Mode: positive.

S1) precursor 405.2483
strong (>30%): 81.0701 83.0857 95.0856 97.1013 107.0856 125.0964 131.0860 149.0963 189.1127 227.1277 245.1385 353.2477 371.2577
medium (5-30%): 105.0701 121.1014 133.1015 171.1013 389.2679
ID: Tentative composition C20H37O8+. RT 3.9 min.
Peak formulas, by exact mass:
81.0701: C6H9+
83.0857: C6H11+
95.0856: C7H11+
97.1013: C7H13+
105.0701: C8H9+
107.0856: C8H11+
121.1014: C9H13+
125.0964: C8H13O+
131.0860: C10H11+
133.1015: C10H13+
149.0963: C10H13O+
171.1013: C9H15O3+
189.1127: C9H17O4+
227.1277: C12H19O4+
245.1385: C12H21O5+

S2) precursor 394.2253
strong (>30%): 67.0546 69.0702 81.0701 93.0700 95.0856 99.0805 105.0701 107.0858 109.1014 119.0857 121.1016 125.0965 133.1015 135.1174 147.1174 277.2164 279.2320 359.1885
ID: Likely formula C18H32O6S ([M+NH4]+, ion C18H36NO6S+). RT 4.0 min.
Peak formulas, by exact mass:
67.0546: C5H7+
69.0702: C5H9+
81.0701: C6H9+
93.0700: C7H9+
95.0856: C7H11+
99.0805: C6H11O+
105.0701: C8H9+
107.0858: C8H11+
109.1014: C8H13+
119.0857: C9H11+
121.1016: C9H13+
125.0965: C8H13O+
133.1015: C10H13+
135.1174: C10H15+
147.1174: C11H15+
359.1885: C18H31O5S+

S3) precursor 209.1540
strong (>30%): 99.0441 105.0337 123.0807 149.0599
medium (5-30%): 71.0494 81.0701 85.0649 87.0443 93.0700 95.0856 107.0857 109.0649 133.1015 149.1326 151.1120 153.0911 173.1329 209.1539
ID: Likely formula C13H20O2 ([M+H]+, ion C13H21O2+). RT 4.0 min.
Peak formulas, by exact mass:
71.0494: C4H7O+
81.0701: C6H9+
85.0649: C5H9O+
87.0443: C4H7O2+
93.0700: C7H9+
95.0856: C7H11+
99.0441: C5H7O2+
105.0337: C7H5O+
107.0857: C8H11+
109.0649: C7H9O+
123.0807: C8H11O+
133.1015: C10H13+
149.1326: C11H17+
151.1120: C10H15O+
153.0911: C9H13O2+
173.1329: C13H17+
209.1539: C13H21O2+ (precursor)

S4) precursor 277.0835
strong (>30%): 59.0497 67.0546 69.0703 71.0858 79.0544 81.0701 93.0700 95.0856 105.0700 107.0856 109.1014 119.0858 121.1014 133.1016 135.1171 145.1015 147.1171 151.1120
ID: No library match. Ranked ion formulas (unconfirmed): C11H18O6P+, score 0.83. Top candidate: [M+H]+ of C11H17O6P. Assuming C11H18O6P+: assigned ions: 151.1120 C10H15O+, 147.1171 C11H15+, 145.1015 C11H13+, 135.1171 C10H15+, 133.1016 C10H13+, 121.1014 C9H13+, 119.0858 C9H11+, 109.1014 C8H13+, 107.0856 C8H11+, 105.0700 C8H9+, 95.0856 C7H11+, 93.0700 C7H9+, 81.0701 C6H9+, 79.0544 C6H7+, 71.0858 C5H11+, 69.0703 C5H9+, 67.0546 C5H7+, 59.0497 C3H7O+. RT 3.8 min.

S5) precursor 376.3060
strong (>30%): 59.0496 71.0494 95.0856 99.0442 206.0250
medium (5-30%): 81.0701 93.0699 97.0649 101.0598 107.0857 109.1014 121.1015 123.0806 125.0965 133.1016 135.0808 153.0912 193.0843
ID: Likely formula C20H38O5 ([M+NH4]+, ion C20H42NO5+). RT 3.9 min.
Peak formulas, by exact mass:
59.0496: C3H7O+
71.0494: C4H7O+
81.0701: C6H9+
93.0699: C7H9+
95.0856: C7H11+
97.0649: C6H9O+
99.0442: C5H7O2+
101.0598: C5H9O2+
107.0857: C8H11+
109.1014: C8H13+
121.1015: C9H13+
123.0806: C8H11O+
125.0965: C8H13O+
133.1016: C10H13+
135.0808: C9H11O+
153.0912: C9H13O2+

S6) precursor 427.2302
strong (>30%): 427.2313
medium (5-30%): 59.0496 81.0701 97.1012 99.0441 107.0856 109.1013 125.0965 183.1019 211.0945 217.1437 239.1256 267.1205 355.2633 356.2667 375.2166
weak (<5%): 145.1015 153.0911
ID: Tentative composition C20H36NaO8+. RT 3.9 min.
Peak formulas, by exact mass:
59.0496: C3H7O+
81.0701: C6H9+
97.1012: C7H13+
99.0441: C5H7O2+
107.0856: C8H11+
109.1013: C8H13+
125.0965: C8H13O+
145.1015: C11H13+
153.0911: C9H13O2+
183.1019: C10H15O3+
211.0945: C9H16NaO4+
217.1437: C11H21O4+
239.1256: C11H20NaO4+
267.1205: C12H20NaO5+
427.2313: C20H36NaO8+ (precursor)

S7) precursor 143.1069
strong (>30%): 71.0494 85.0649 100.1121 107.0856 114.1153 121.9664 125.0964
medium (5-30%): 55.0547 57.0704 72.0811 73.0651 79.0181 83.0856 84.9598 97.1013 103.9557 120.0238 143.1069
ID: Likely formula C8H14O2 ([M+H]+, ion C8H15O2+). RT 3.8 min.
Peak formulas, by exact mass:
55.0547: C4H7+
57.0704: C4H9+
71.0494: C4H7O+
73.0651: C4H9O+
83.0856: C6H11+
85.0649: C5H9O+
97.1013: C7H13+
107.0856: C8H11+
125.0964: C8H13O+
143.1069: C8H15O2+ (precursor)

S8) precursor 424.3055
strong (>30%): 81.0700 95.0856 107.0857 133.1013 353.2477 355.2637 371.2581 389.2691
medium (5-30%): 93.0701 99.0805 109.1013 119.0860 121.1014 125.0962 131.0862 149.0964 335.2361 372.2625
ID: Tentative composition C24H42NO5+. RT 3.8 min.
Peak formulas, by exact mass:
81.0700: C6H9+
93.0701: C7H9+
95.0856: C7H11+
99.0805: C6H11O+
107.0857: C8H11+
109.1013: C8H13+
119.0860: C9H11+
121.1014: C9H13+
125.0962: C8H13O+
131.0862: C10H11+
133.1013: C10H13+
149.0964: C10H13O+
353.2477: C24H33O2+
371.2581: C24H35O3+
389.2691: C24H37O4+

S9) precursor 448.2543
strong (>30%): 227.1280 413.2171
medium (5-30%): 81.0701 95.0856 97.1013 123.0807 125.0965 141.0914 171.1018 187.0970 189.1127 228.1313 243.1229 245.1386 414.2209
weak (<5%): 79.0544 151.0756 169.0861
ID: Tentative composition C21H38NO9+. RT 3.9 min.
Peak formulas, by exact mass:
79.0544: C6H7+
81.0701: C6H9+
95.0856: C7H11+
97.1013: C7H13+
123.0807: C8H11O+
125.0965: C8H13O+
141.0914: C8H13O2+
151.0756: C9H11O2+
169.0861: C9H13O3+
171.1018: C9H15O3+
187.0970: C9H15O4+
189.1127: C9H17O4+
227.1280: C12H19O4+
243.1229: C12H19O5+
245.1386: C12H21O5+
413.2171: C21H33O8+

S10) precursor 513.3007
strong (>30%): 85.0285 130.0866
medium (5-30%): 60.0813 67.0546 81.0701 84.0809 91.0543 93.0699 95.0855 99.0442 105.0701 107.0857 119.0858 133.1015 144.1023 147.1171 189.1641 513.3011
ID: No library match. Ranked ion formulas (unconfirmed): C22H45N2O11+, score 0.10. Fragments with one fitting formula: 147.1171 C11H15+, 144.1023 C7H14NO2+, 133.1015 C10H13+, 130.0866 C6H12NO2+, 119.0858 C9H11+, 107.0857 C8H11+, 105.0701 C8H9+, 99.0442 C5H7O2+, 95.0855 C7H11+, 93.0699 C7H9+, 91.0543 C7H7+, 85.0285 C4H5O2+, 84.0809 C5H10N+, 81.0701 C6H9+, 67.0546 C5H7+, 60.0813 C3H10N+. Commonly read as 85.0285 (the acylcarnitine marker), though other structures fit. RT 3.8 min.

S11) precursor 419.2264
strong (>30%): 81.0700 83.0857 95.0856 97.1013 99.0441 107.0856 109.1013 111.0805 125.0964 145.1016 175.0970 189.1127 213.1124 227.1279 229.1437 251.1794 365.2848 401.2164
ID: Tentative composition C20H35O9+. RT 3.9 min.
Peak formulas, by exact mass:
81.0700: C6H9+
83.0857: C6H11+
95.0856: C7H11+
97.1013: C7H13+
99.0441: C5H7O2+
107.0856: C8H11+
109.1013: C8H13+
111.0805: C7H11O+
125.0964: C8H13O+
145.1016: C11H13+
175.0970: C8H15O4+
189.1127: C9H17O4+
213.1124: C11H17O4+
227.1279: C12H19O4+
229.1437: C12H21O4+
251.1794: C19H23+
401.2164: C20H33O8+

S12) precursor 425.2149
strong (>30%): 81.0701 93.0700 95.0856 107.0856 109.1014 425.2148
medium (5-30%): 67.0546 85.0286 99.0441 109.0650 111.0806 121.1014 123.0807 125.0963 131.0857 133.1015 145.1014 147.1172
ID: Tentative composition C20H34NaO8+. This ion alone may not settle the call. RT 4.0 min.
Peak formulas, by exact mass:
67.0546: C5H7+
81.0701: C6H9+
85.0286: C4H5O2+
93.0700: C7H9+
95.0856: C7H11+
99.0441: C5H7O2+
107.0856: C8H11+
109.0650: C7H9O+
109.1014: C8H13+
111.0806: C7H11O+
121.1014: C9H13+
123.0807: C8H11O+
125.0963: C8H13O+
131.0857: C10H11+
133.1015: C10H13+
145.1014: C11H13+
147.1172: C11H15+
425.2148: C20H34NaO8+ (precursor)

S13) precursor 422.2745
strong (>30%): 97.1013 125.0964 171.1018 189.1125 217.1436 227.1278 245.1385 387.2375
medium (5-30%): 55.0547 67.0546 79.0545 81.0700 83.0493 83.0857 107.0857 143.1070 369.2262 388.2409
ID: Tentative composition C20H40NO8+. RT 3.9 min.
Peak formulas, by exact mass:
55.0547: C4H7+
67.0546: C5H7+
79.0545: C6H7+
81.0700: C6H9+
83.0493: C5H7O+
83.0857: C6H11+
97.1013: C7H13+
107.0857: C8H11+
125.0964: C8H13O+
143.1070: C8H15O2+
171.1018: C9H15O3+
189.1125: C9H17O4+
217.1436: C11H21O4+
227.1278: C12H19O4+
245.1385: C12H21O5+
387.2375: C20H35O7+

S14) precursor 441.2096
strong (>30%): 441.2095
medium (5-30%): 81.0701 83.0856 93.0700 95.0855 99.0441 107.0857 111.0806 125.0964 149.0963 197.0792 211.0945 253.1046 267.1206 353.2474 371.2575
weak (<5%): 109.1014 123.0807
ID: Tentative composition C20H34NaO9+. RT 3.8 min.
Peak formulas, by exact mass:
81.0701: C6H9+
83.0856: C6H11+
93.0700: C7H9+
95.0855: C7H11+
99.0441: C5H7O2+
107.0857: C8H11+
109.1014: C8H13+
111.0806: C7H11O+
123.0807: C8H11O+
125.0964: C8H13O+
149.0963: C10H13O+
197.0792: C8H14NaO4+
211.0945: C9H16NaO4+
253.1046: C11H18NaO5+
267.1206: C12H20NaO5+
441.2095: C20H34NaO9+ (precursor)

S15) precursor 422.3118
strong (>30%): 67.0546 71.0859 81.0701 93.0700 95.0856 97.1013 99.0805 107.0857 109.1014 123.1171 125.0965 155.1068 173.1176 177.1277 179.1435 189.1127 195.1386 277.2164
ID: Probably MG 18:1;O3, C21H40O7, as [M+NH4]+. RT 3.8 min.
Peak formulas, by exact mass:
67.0546: C5H7+
71.0859: C5H11+
81.0701: C6H9+
93.0700: C7H9+
95.0856: C7H11+
97.1013: C7H13+
99.0805: C6H11O+
107.0857: C8H11+
109.1014: C8H13+
123.1171: C9H15+
125.0965: C8H13O+
155.1068: C9H15O2+
173.1176: C9H17O3+
177.1277: C12H17O+
179.1435: C12H19O+
189.1127: C9H17O4+
195.1386: C12H19O2+
277.2164: C18H29O2+

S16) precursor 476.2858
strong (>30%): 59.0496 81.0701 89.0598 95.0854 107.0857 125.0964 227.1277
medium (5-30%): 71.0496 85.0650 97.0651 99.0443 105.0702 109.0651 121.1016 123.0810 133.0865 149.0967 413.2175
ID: Likely formula C23H38O9 ([M+NH4]+, ion C23H42NO9+). A better scan would help confirm this. RT 3.9 min.
Peak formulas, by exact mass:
59.0496: C3H7O+
71.0496: C4H7O+
81.0701: C6H9+
85.0650: C5H9O+
89.0598: C4H9O2+
95.0854: C7H11+
97.0651: C6H9O+
99.0443: C5H7O2+
105.0702: C8H9+
107.0857: C8H11+
109.0651: C7H9O+
121.1016: C9H13+
123.0810: C8H11O+
125.0964: C8H13O+
133.0865: C6H13O3+
149.0967: C10H13O+
227.1277: C12H19O4+
413.2175: C21H33O8+

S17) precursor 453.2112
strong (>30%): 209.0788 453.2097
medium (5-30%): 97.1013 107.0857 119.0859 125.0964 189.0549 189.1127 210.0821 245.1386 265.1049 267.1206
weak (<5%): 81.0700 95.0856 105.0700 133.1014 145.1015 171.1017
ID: Likely formula C21H34O9 ([M+Na]+, ion C21H34NaO9+). RT 3.8 min.
Peak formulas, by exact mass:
81.0700: C6H9+
95.0856: C7H11+
97.1013: C7H13+
105.0700: C8H9+
107.0857: C8H11+
119.0859: C9H11+
125.0964: C8H13O+
133.1014: C10H13+
171.1017: C9H15O3+
189.0549: C11H9O3+
189.1127: C9H17O4+
209.0788: C9H14NaO4+
245.1386: C12H21O5+
265.1049: C12H18NaO5+
267.1206: C12H20NaO5+
453.2097: C21H34NaO9+ (precursor)

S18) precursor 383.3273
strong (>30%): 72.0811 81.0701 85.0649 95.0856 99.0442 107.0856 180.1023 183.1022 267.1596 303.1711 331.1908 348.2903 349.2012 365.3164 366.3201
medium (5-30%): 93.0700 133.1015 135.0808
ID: Likely formula C22H42N2O3 ([M+H]+, ion C22H43N2O3+). A better scan would help confirm this. RT 4.0 min.
Peak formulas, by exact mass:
72.0811: C4H10N+
81.0701: C6H9+
85.0649: C5H9O+
93.0700: C7H9+
95.0856: C7H11+
99.0442: C5H7O2+
107.0856: C8H11+
133.1015: C10H13+
135.0808: C9H11O+
180.1023: C10H14NO2+
183.1022: C10H15O3+
348.2903: C22H38NO2+
365.3164: C22H41N2O2+

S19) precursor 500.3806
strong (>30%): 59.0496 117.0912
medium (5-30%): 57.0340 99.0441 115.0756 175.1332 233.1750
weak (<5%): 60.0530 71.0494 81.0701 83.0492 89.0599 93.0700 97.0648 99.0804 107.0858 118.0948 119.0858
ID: Tentatively PPG (8), CC(O)COC(C)COC(C)COC(C)COC(C)COC(C)COC(C)COC(C)CO (C24H50O9, [M+NH4]+). RT 3.9 min.
Peak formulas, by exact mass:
57.0340: C3H5O+
59.0496: C3H7O+
99.0441: C5H7O2+
115.0756: C6H11O2+
117.0912: C6H13O2+
175.1332: C9H19O3+
233.1750: C12H25O4+
Possible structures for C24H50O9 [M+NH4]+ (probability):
0.58 PPG (8), CC(O)COC(C)COC(C)COC(C)COC(C)COC(C)COC(C)COC(C)CO
0.08 CC(O)COC(C)COC(C)COC(C)COCC(C)OCC(C)OCC(C)OCC(C)O
0.34 none of these

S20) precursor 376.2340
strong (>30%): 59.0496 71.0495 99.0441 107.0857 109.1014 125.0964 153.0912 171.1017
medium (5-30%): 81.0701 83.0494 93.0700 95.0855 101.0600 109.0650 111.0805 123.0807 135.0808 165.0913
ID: Likely formula C18H30O7 ([M+NH4]+, ion C18H34NO7+). RT 3.8 min.
Peak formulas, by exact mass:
59.0496: C3H7O+
71.0495: C4H7O+
81.0701: C6H9+
83.0494: C5H7O+
93.0700: C7H9+
95.0855: C7H11+
99.0441: C5H7O2+
101.0600: C5H9O2+
107.0857: C8H11+
109.0650: C7H9O+
109.1014: C8H13+
111.0805: C7H11O+
123.0807: C8H11O+
125.0964: C8H13O+
135.0808: C9H11O+
153.0912: C9H13O2+
165.0913: C10H13O2+
171.1017: C9H15O3+

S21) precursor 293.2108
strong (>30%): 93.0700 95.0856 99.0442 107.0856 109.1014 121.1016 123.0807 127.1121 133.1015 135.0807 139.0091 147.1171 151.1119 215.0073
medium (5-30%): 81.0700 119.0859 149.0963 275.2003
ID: Likely formula C18H28O3 ([M+H]+, ion C18H29O3+). RT 4.0 min.
Peak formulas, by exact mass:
81.0700: C6H9+
93.0700: C7H9+
95.0856: C7H11+
99.0442: C5H7O2+
107.0856: C8H11+
109.1014: C8H13+
119.0859: C9H11+
121.1016: C9H13+
123.0807: C8H11O+
127.1121: C8H15O+
133.1015: C10H13+
135.0807: C9H11O+
147.1171: C11H15+
149.0963: C10H13O+
151.1119: C10H15O+
275.2003: C18H27O2+

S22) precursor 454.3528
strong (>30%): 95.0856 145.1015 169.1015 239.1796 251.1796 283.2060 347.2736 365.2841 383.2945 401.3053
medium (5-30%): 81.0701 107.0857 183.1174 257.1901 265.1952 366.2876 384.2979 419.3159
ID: Likely formula C26H44O5 ([M+NH4]+, ion C26H48NO5+). Class: Steroids and steroid derivatives. RT 3.9 min.
Peak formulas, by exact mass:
81.0701: C6H9+
95.0856: C7H11+
107.0857: C8H11+
145.1015: C11H13+
169.1015: C13H13+
183.1174: C14H15+
239.1796: C18H23+
365.2841: C26H37O+
383.2945: C26H39O2+
401.3053: C26H41O3+
419.3159: C26H43O4+

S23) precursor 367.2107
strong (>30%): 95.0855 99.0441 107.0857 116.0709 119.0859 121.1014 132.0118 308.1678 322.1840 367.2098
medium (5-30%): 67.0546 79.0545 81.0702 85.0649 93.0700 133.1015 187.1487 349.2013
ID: Tentative composition C20H31O6+. A better scan would help confirm this. RT 4.0 min.
Peak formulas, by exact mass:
67.0546: C5H7+
79.0545: C6H7+
81.0702: C6H9+
85.0649: C5H9O+
93.0700: C7H9+
95.0855: C7H11+
99.0441: C5H7O2+
107.0857: C8H11+
119.0859: C9H11+
121.1014: C9H13+
133.1015: C10H13+
187.1487: C14H19+
349.2013: C20H29O5+
367.2098: C20H31O6+ (precursor)

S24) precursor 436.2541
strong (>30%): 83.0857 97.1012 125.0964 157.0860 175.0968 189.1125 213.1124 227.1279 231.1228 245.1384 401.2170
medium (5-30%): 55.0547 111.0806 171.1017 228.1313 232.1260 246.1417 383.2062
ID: Tentative composition C20H38NO9+. RT 3.8 min.
Peak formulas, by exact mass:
55.0547: C4H7+
83.0857: C6H11+
97.1012: C7H13+
111.0806: C7H11O+
125.0964: C8H13O+
157.0860: C8H13O3+
171.1017: C9H15O3+
175.0968: C8H15O4+
189.1125: C9H17O4+
213.1124: C11H17O4+
227.1279: C12H19O4+
231.1228: C11H19O5+
245.1384: C12H21O5+
383.2062: C20H31O7+
401.2170: C20H33O8+

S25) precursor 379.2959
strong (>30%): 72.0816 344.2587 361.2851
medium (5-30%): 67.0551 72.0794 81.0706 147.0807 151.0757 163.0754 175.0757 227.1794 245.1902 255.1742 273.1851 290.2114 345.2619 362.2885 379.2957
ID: Likely formula C22H38N2O3 ([M+H]+, ion C22H39N2O3+). RT 4.0 min.
Peak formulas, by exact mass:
67.0551: C5H7+
72.0816: C4H10N+
81.0706: C6H9+
147.0807: C10H11O+
151.0757: C9H11O2+
163.0754: C10H11O2+
175.0757: C11H11O2+
245.1902: C17H25O+
290.2114: C18H28NO2+
344.2587: C22H34NO2+
361.2851: C22H37N2O2+
379.2957: C22H39N2O3+ (precursor)

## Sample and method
Organism: Homo sapiens
Instrument: Q Exactive
Study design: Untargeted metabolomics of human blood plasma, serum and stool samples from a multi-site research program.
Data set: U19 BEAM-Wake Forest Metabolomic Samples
Tags: Serum, Plasma, Fecal
